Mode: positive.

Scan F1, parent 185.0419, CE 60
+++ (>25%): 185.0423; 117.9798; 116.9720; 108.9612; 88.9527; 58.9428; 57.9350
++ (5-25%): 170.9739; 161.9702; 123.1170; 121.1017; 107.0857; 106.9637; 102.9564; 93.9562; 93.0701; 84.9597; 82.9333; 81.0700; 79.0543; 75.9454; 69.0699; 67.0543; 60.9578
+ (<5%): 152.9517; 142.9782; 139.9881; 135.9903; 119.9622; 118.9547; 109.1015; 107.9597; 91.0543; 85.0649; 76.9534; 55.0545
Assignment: Ion formula probably C6H10NaO5+. Much of the strong signal is not assigned to this ion. The spectrum may be mixed. Retention time: 6.8 min.

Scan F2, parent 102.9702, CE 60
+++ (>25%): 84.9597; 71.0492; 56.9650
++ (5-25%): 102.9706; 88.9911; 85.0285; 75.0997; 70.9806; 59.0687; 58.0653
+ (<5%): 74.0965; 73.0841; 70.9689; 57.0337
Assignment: Likely calcium adduct ion: CaCH3O3+. Confidence 0.91. The spectrum may be mixed. Retention time: 6.8 min.

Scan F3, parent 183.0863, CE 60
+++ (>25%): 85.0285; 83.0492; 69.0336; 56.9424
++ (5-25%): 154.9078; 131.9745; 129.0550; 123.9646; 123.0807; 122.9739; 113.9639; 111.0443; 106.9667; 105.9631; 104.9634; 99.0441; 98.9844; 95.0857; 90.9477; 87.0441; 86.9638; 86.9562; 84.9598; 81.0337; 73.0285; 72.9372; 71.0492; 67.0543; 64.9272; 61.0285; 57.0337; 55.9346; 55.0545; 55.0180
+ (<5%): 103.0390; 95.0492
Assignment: Likely Mannitol, OCC(O)C(O)C(O)C(O)CO or a close isomer (C6H14O6, [M+H]+). Confidence 0.78. Retention time: 6.8 min.
Annotated peaks: 55.0180: C3H3O+; 55.0545: C4H7+; 57.0337: C3H5O+; 61.0285: C2H5O2+; 67.0543: C5H7+; 69.0336: C4H5O+; 71.0492: C4H7O+; 73.0285: C3H5O2+; 81.0337: C5H5O+; 83.0492: C5H7O+; 85.0285: C4H5O2+ (C2H10O4 lost); 87.0441: C4H7O2+ (C2H8O4 lost); 99.0441: C5H7O2+ (CH8O4 lost); 103.0390: C4H7O3+ (C2H8O3 lost); 111.0443: C6H7O2+ (H8O4 lost); 129.0550: C6H9O3+ (3 H2O lost)
Ranked candidates for C6H14O6 [M+H]+: Mannitol, OCC(O)C(O)C(O)C(O)CO (0.78); none of these (0.22)

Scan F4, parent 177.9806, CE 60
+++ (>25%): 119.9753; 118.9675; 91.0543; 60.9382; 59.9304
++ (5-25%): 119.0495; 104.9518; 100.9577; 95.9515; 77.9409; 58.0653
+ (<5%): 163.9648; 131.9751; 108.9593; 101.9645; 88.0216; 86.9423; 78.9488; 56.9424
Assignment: Likely inorganic or metal-containing ion. Confidence 0.80. Retention time: 6.9 min.

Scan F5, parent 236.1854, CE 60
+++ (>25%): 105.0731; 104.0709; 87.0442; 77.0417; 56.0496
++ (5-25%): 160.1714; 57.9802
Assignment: No annotation. Retention time: 7.1 min.

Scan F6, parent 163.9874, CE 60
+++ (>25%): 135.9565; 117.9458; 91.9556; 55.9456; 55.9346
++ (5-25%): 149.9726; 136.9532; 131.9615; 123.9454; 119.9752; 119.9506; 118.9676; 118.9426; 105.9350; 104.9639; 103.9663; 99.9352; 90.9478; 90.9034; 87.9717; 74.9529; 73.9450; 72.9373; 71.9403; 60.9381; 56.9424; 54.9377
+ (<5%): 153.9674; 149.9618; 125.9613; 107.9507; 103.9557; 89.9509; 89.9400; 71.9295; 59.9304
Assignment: Likely inorganic or metal-containing ion. Confidence 0.80. The spectrum may be mixed. Retention time: 7.1 min.

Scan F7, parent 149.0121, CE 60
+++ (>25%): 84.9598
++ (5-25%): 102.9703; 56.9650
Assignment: Likely calcium adduct ion: CaC3H9O4+. Confidence 0.96. Retention time: 7.5 min.

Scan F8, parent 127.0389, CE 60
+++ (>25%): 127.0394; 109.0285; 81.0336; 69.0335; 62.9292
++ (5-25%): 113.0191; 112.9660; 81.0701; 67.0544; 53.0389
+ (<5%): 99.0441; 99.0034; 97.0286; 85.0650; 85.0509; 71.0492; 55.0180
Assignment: Composition C6H7O3+; not identified further. Much of the strong signal is not assigned to this ion. The spectrum may be mixed. Retention time: 7.6 min.

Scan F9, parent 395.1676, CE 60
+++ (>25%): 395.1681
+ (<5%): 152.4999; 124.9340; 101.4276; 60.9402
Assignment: Ion formula probably C18H28NaO8+. A better scan would help confirm this. Retention time: 7.6 min.

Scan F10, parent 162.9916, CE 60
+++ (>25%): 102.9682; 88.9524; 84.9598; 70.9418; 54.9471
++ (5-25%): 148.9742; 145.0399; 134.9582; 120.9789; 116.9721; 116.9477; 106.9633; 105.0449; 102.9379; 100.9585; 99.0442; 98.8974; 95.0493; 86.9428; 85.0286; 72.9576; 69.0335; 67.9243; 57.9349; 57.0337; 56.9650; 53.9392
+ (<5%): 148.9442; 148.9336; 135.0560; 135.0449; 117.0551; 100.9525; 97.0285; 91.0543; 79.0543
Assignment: Likely inorganic or metal-containing ion. Confidence 0.80. The spectrum may be mixed. Retention time: 7.7 min.

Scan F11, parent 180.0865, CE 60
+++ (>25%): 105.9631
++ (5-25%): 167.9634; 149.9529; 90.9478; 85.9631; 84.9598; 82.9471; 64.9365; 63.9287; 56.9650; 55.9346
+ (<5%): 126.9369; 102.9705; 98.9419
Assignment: Ion formula probably C6H14NO5+. Much of the strong signal is not assigned to this ion. Retention time: 8.2 min.

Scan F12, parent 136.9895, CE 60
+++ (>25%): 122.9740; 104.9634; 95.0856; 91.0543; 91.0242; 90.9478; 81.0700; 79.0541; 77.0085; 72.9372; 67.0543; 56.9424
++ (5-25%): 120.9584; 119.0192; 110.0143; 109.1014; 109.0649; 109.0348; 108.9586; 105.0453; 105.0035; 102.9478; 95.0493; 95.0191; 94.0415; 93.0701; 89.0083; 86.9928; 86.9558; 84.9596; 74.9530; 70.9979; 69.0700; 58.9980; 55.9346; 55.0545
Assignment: Likely inorganic or metal-containing ion. Confidence 0.80. The spectrum may be mixed. Retention time: 8.4 min.

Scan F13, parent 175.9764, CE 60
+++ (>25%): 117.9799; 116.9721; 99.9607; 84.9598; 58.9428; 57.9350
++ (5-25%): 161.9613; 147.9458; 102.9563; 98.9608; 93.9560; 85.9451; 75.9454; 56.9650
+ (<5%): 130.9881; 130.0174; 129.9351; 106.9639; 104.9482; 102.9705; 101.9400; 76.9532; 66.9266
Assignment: Likely inorganic or metal-containing ion. Confidence 0.80. The spectrum may be mixed. Retention time: 8.4 min.

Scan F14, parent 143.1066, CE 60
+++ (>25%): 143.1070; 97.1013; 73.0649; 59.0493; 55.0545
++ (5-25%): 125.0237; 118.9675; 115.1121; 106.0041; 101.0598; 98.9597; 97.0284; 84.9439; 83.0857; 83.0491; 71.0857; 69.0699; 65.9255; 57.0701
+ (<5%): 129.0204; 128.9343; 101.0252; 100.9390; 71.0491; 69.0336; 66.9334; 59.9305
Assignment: Ion C8H15O2+, likely [M+H]+ of C8H14O2; structure open. Confidence 0.73. The spectrum may be mixed. Retention time: 8.5 min.
Annotated peaks: 55.0545: C4H7+ (C4H8O2 lost); 57.0701: C4H9+ (C4H6O2 lost); 59.0493: C3H7O+ (C5H8O lost); 69.0336: C4H5O+ (C4H10O lost); 69.0699: C5H9+ (C3H6O2 lost); 71.0857: C5H11+ (C3H4O2 lost); 73.0649: C4H9O+ (C4H6O lost); 83.0491: C5H7O+ (C3H8O lost); 83.0857: C6H11+ (C2H4O2 lost); 97.1013: C7H13+ (CH2O2 lost); 101.0598: C5H9O2+ (C3H6 lost); 115.1121: C7H15O+ (CO lost); 143.1070: C8H15O2+ (precursor)

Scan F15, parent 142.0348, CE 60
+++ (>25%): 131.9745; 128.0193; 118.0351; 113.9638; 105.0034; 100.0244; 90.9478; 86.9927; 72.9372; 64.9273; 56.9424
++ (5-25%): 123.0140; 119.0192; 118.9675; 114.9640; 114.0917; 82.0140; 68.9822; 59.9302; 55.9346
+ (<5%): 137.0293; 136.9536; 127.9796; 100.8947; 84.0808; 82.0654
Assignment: Precursor loses C2H2O to 100.0244. The spectrum may be mixed. Retention time: 8.6 min.

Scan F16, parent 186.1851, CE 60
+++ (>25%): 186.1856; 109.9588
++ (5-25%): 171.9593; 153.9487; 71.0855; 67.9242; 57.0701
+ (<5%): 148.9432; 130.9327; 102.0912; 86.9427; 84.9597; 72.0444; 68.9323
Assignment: Ion formula probably C11H24NO+. Much of the strong signal is not assigned to this ion. The spectrum may be mixed. Retention time: 8.9 min.

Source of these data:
Mass spectrometer: Thermo Q Exactive Orbitrap
Material: cytokinin standard mix
Method: positive mode, data-dependent top5 MS2
Run type: standard
This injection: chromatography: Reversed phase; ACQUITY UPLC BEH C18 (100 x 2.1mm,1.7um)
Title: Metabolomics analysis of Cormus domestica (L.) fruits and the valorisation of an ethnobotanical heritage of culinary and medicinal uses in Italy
